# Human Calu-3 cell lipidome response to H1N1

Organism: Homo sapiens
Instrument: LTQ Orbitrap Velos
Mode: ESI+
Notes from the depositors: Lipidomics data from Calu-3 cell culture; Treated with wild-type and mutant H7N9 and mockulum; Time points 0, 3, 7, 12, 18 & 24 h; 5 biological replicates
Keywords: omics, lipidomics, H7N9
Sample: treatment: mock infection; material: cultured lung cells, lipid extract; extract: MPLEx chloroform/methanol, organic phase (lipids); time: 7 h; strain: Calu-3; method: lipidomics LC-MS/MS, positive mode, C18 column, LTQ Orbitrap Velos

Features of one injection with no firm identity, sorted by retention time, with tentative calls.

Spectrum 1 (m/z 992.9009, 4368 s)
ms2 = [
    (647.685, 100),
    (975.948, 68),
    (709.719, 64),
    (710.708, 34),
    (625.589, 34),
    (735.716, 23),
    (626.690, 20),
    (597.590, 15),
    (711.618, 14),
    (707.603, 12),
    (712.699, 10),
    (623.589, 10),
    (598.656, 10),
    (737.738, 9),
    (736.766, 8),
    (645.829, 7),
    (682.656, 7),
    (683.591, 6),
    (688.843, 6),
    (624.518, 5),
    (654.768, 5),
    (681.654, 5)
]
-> Tentative composition C65H118NO5+.

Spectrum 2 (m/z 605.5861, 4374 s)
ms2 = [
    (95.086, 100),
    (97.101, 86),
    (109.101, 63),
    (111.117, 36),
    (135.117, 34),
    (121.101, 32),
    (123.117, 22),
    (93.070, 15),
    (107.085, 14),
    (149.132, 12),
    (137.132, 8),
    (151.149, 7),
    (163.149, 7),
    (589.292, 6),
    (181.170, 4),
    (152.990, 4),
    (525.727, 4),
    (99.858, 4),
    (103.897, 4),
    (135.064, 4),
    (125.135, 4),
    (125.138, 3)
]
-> Candidate ion formulas, none certain: C40H77O3+ (score 0.60, explains 76%). The first would be C40H76O3 as [M+H]+. If C40H77O3+: peaks explained: 163.149 C12H19+, 149.132 C11H17+, 137.132 C10H17+, 135.117 C10H15+, 123.117 C9H15+, 121.101 C9H13+, 111.117 C8H15+, 109.101 C8H13+, 107.085 C8H11+, 97.101 C7H13+, 95.086 C7H11+, 93.070 C7H9+.

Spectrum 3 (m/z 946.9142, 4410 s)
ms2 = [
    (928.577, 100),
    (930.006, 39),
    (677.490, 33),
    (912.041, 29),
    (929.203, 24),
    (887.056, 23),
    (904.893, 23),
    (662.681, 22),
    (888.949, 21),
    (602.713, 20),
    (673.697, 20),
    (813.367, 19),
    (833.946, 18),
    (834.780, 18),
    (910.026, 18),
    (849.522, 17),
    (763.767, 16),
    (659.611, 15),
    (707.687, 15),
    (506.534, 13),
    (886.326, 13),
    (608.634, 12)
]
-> Tentative composition C61H120NO5+. This ion alone may not settle the call.

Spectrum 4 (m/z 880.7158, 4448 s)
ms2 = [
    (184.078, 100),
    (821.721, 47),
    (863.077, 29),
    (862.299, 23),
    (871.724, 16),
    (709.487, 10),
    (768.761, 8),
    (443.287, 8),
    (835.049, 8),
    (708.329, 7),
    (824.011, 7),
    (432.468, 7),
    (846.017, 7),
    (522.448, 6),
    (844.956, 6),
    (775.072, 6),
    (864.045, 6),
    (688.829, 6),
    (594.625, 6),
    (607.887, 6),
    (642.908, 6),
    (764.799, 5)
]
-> Tentative composition C52H99NO7P+.

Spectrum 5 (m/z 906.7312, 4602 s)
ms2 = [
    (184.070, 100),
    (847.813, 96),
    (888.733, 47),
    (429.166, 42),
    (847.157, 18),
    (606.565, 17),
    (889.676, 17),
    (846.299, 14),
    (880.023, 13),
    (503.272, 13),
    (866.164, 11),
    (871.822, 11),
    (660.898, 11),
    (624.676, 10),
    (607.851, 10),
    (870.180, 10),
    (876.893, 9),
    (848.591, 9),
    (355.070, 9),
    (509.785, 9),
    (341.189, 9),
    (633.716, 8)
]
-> Tentative composition C54H101NO7P+.

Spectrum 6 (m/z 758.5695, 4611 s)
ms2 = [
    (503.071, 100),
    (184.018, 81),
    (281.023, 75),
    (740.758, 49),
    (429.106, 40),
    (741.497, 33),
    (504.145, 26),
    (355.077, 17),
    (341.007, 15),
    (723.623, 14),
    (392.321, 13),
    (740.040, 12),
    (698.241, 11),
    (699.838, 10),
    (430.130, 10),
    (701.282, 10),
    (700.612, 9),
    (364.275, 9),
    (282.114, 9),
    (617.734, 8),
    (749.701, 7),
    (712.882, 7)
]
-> Tentative composition C42H81NO8P+. Much of the strong signal is not assigned to this ion.

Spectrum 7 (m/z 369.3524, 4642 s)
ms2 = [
    (369.352, 100, "C27H45+ precursor"),
    (327.078, 70),
    (147.117, 36, "C11H15+"),
    (161.133, 34, "C12H17+"),
    (135.117, 28, "C10H15+"),
    (109.101, 23, "C8H13+"),
    (95.086, 19, "C7H11+"),
    (175.148, 18, "C13H19+ loss of C14H26"),
    (149.133, 17, "C11H17+"),
    (215.180, 14, "C16H23+ loss of C11H22"),
    (259.242, 13, "C19H31+ loss of C8H14"),
    (123.117, 12, "C9H15+"),
    (243.211, 12, "C18H27+ loss of C9H18"),
    (121.101, 11, "C9H13+"),
    (189.164, 10, "C14H21+ loss of C13H24"),
    (203.179, 10, "C15H23+ loss of C12H22"),
    (133.101, 9, "C10H13+"),
    (163.148, 9, "C12H19+"),
    (257.226, 8, "C19H29+ loss of C8H16"),
    (287.274, 8, "C21H35+ loss of C6H10"),
    (119.086, 8, "C9H11+"),
    (229.194, 8, "C17H25+ loss of C10H20")
]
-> The ion is C27H45+. Class: Steroids and steroid derivatives.
Structure candidates, most likely first: Cholesterol, CC(C)CCCC(C)C1CCC2C3CC=C4CC(O)CCC4(C)C3CCC12C as [M+H-H2O]+ 30%; 5-beta-cholestan-3-beta,6-beta-diol, CC(C)CCCC(C)C1CCC2C3CC(O)C4CC(O)CCC4(C)C3CCC12C as [M+H-2H2O]+ 9%; CC(C)CCCC(C)C1CCC2C3CCC4CC(O)CC(O)C4(C)C3CCC12C as [M+H-2H2O]+ 4%; 5beta-cholestane-3alpha,7alpha-diol, CC(C)CCCC(C)C1CCC2C3C(O)CC4CC(O)CCC4(C)C3CCC12C as [M+H-2H2O]+ 3%; none of these 54%

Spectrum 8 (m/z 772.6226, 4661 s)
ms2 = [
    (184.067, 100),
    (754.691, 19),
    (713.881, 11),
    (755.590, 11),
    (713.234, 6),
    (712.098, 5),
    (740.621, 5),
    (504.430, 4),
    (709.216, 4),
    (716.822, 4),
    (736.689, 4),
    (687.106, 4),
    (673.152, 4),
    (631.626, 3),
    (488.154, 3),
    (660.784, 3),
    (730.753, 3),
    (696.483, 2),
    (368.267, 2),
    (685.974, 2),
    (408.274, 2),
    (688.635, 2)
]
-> Tentative composition C44H87NO7P+.

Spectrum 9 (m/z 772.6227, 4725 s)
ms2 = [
    (184.017, 100, "C7H7NO3P+"),
    (754.682, 17),
    (713.604, 16),
    (755.663, 13),
    (729.603, 10),
    (728.571, 6),
    (631.607, 5),
    (712.519, 4),
    (185.159, 4),
    (614.642, 4),
    (649.627, 3),
    (736.653, 3),
    (504.507, 3),
    (752.472, 3),
    (744.857, 3),
    (463.346, 2),
    (513.802, 2),
    (740.676, 2),
    (496.600, 2),
    (571.780, 2)
]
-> Tentative composition C44H87NO7P+.

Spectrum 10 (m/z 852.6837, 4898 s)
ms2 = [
    (184.073, 100),
    (793.608, 51, "C45H87NaO7P+ loss of C3H9N"),
    (146.982, 45, "C2H5NaO4P+"),
    (647.632, 30),
    (669.615, 17, "C43H82NaO3+ loss of C5H14NO4P"),
    (852.677, 5, "C48H96NNaO7P+ precursor"),
    (400.996, 5),
    (97.101, 4, "C7H13+"),
    (676.950, 3),
    (125.000, 3),
    (111.116, 3),
    (95.086, 2)
]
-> Tentative composition C48H96NNaO7P+. This ion alone may not settle the call.

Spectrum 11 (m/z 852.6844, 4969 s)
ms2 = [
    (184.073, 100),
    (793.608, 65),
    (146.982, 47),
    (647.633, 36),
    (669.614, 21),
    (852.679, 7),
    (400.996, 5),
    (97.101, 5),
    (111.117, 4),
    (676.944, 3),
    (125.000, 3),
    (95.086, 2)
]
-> Mass differences fit C3H9N to 793.608. Fragments with one fitting formula: 97.101 C7H13+.

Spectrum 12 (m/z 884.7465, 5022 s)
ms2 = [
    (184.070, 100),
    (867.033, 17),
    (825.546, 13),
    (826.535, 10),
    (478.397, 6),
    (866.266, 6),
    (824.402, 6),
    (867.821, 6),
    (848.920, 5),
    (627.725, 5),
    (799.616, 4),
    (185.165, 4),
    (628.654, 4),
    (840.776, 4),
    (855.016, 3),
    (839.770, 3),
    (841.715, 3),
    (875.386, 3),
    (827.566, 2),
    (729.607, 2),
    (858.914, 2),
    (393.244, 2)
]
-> Tentative composition C52H103NO7P+.

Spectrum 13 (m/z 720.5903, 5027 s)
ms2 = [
    (184.065, 100),
    (702.581, 28, "C40H81NO6P+ loss of H2O"),
    (703.546, 9),
    (701.823, 9),
    (661.992, 9),
    (594.403, 9),
    (660.061, 8),
    (660.850, 7),
    (580.606, 7),
    (635.210, 7),
    (677.511, 5),
    (593.581, 5),
    (636.172, 4),
    (618.519, 4),
    (610.015, 4),
    (657.366, 4),
    (538.439, 4),
    (693.416, 4),
    (684.309, 3),
    (614.608, 3),
    (676.429, 3),
    (685.559, 3)
]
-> Tentative composition C40H83NO7P+.

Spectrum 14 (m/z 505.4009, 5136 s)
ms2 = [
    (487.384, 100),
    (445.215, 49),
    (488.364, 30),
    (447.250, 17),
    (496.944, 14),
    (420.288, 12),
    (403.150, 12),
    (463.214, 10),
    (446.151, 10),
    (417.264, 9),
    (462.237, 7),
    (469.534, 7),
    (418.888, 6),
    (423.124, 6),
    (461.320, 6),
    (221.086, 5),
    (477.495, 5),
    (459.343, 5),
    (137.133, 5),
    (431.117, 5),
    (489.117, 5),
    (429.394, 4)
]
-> Tentative composition C30H53N2O4+.

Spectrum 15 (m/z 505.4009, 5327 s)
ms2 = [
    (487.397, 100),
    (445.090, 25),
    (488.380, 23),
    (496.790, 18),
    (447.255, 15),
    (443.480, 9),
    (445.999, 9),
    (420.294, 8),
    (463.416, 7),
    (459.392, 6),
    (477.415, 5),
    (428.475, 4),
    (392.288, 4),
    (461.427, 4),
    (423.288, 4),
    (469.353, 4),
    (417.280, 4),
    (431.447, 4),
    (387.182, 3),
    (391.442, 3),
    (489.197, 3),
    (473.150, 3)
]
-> Tentative composition C30H53N2O4+.
